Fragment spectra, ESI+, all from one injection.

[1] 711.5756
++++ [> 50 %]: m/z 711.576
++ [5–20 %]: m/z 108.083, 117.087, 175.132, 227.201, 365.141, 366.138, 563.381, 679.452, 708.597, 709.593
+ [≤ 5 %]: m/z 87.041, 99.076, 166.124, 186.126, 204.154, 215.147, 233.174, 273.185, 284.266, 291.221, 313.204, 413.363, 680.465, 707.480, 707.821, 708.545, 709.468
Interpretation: Ion formula probably C42H79O8+. This ion alone may not settle the call. Retention 6.9 min.

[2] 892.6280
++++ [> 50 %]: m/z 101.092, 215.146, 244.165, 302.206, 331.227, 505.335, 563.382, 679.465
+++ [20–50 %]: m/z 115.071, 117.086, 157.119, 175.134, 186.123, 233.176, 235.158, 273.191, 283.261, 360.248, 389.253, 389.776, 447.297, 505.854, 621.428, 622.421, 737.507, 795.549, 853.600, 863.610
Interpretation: Unknown. Retention 6.8 min.

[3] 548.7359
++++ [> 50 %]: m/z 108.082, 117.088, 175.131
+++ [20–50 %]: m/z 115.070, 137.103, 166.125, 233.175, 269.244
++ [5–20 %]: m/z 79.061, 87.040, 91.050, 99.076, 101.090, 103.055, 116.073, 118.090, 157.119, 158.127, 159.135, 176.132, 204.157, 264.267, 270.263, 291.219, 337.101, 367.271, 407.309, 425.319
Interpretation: Low-mass fragments fit 158.127 C7H16N3O+, 108.082 C7H10N+. Retention 6.6 min.

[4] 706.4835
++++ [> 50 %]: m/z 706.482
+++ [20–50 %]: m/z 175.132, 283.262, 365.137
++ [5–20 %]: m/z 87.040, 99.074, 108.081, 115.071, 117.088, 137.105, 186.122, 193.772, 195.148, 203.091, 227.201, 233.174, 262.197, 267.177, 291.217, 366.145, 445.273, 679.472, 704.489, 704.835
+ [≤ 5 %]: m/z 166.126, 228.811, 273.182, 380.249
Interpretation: Neutral losses: HCN to 679.472. Low-mass fragments fit 108.081 C7H10N+. Retention 6.8 min.

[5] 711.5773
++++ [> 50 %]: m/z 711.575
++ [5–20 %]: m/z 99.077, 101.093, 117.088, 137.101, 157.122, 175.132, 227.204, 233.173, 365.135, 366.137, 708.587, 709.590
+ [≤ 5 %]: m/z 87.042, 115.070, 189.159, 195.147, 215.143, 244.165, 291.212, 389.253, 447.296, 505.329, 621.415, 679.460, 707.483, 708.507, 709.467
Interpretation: Ion formula probably C42H79O8+. This ion alone may not settle the call. Retention 6.8 min.

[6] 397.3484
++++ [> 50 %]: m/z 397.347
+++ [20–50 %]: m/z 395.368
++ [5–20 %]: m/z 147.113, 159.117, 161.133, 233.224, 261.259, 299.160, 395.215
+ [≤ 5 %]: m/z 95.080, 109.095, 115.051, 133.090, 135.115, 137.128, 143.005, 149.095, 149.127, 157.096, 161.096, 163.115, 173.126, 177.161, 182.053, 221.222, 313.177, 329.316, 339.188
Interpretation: Ion formula probably C28H45O+. This scan alone may not settle the call. Retention 6.8 min.

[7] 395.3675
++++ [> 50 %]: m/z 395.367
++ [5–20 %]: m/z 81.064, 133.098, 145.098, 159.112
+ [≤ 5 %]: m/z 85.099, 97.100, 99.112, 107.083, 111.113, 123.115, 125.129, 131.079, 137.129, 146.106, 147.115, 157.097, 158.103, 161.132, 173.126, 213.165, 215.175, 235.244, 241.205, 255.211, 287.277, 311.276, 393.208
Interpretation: Ion formula probably C29H47+. Retention 6.7 min.

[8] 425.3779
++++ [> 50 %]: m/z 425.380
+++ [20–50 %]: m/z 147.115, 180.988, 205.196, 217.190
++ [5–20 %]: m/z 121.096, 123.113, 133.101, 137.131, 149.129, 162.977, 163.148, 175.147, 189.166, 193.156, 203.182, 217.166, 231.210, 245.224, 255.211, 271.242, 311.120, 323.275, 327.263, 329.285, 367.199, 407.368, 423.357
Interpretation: The ion is C30H49O+. Retention 6.7 min.

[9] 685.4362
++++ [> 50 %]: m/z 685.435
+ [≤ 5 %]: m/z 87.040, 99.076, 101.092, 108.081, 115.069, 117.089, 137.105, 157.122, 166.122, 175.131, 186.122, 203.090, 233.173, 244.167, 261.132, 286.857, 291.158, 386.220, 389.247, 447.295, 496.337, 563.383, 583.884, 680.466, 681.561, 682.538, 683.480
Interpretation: The ion is C42H63NaO4P+. This ion alone may not settle the call. Retention 6.4 min.

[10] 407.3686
++++ [> 50 %]: m/z 407.367 [precursor]
+++ [20–50 %]: m/z 203.180 [C15H23+]
++ [5–20 %]: m/z 191.175, 217.195 [C16H25+], 269.225 [C20H29+]
+ [≤ 5 %]: m/z 119.079, 121.093, 123.113, 133.082, 147.066, 147.111, 151.149 [C11H19+], 175.138, 189.162 [C14H21+], 204.185, 219.211 [C16H27+], 229.191, 231.214, 243.207, 255.205, 257.226 [C19H29+], 270.229, 297.269, 311.271 [C23H35+], 312.277, 350.310, 405.267, 405.348
Interpretation: The ion is C30H47+. This scan alone may not settle the call. Retention 6.4 min.

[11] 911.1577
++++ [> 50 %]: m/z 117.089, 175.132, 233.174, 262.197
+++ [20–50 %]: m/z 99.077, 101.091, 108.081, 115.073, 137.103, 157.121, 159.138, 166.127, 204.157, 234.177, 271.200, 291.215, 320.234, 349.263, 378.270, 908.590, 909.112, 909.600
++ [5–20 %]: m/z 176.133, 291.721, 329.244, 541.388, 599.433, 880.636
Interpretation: Low-mass fragments fit 108.081 C7H10N+. Retention 7.0 min.

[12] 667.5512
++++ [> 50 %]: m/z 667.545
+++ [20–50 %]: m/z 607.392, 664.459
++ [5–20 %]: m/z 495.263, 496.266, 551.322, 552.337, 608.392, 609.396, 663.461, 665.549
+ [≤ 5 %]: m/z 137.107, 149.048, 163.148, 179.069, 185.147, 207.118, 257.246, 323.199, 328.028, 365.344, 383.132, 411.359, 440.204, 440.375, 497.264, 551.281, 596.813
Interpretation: Low-mass fragments fit 163.148 C12H19+, 137.107 C8H13N2+. Retention 7.0 min.

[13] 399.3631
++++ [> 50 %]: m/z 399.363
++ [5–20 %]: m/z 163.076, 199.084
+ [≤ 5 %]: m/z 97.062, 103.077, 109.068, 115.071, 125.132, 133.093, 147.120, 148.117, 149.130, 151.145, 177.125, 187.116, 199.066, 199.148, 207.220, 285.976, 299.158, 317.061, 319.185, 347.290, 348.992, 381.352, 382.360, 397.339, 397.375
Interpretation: Ion formula probably C28H47O+. This scan alone may not settle the call. Retention 7.0 min.

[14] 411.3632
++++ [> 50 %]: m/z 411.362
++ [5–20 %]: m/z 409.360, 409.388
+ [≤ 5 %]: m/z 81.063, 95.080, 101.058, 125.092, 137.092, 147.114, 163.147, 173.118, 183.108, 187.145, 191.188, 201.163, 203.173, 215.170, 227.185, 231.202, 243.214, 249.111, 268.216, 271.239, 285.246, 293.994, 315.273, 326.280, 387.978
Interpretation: Ion formula probably C29H47O+. This scan alone may not settle the call. Retention 6.6 min.

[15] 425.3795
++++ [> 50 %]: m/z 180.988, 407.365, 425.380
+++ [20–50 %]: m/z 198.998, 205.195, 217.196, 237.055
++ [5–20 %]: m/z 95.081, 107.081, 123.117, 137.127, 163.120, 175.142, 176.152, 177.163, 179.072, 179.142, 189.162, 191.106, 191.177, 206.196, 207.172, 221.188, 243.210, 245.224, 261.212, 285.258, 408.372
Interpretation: Ion formula probably C30H49O+. Retention 6.5 min.

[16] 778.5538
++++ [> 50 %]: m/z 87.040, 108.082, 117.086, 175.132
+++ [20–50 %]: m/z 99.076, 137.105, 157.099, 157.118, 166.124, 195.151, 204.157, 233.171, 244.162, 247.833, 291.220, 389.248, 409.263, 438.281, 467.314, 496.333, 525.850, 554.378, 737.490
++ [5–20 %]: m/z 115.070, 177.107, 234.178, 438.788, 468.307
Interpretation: Low-mass fragments fit 166.124 C10H16NO+, 108.082 C7H10N+. Retention 6.4 min.

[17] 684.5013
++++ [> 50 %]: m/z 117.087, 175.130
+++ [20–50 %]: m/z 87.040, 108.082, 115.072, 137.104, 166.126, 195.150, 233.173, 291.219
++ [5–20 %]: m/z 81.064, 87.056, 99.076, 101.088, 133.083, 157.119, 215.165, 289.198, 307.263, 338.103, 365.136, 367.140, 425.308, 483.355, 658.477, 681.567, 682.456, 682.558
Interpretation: Low-mass fragments fit 87.056 C3H7N2O+. Retention 6.6 min.

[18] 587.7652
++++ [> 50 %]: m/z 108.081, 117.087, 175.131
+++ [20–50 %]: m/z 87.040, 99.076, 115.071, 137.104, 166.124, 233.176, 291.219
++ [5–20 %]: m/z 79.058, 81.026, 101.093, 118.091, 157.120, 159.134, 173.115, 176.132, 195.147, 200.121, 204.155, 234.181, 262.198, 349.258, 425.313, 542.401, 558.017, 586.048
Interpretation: Low-mass fragments fit 166.124 C10H16NO+, 108.081 C7H10N+. Retention 6.9 min.

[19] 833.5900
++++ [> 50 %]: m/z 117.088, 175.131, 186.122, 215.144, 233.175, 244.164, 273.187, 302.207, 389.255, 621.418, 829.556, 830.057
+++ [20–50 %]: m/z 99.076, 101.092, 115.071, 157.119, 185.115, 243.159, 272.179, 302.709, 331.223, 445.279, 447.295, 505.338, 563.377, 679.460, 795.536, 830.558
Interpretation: Ion formula probably C48H83NO8P+. What was isolated is the M+1 isotope of that ion. Retention 6.5 min.

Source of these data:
Species: Homo sapiens
Instrument: maXis
This injection: material: skin; clinical group: healthy
Dataset: DrugMetabolism
Tags: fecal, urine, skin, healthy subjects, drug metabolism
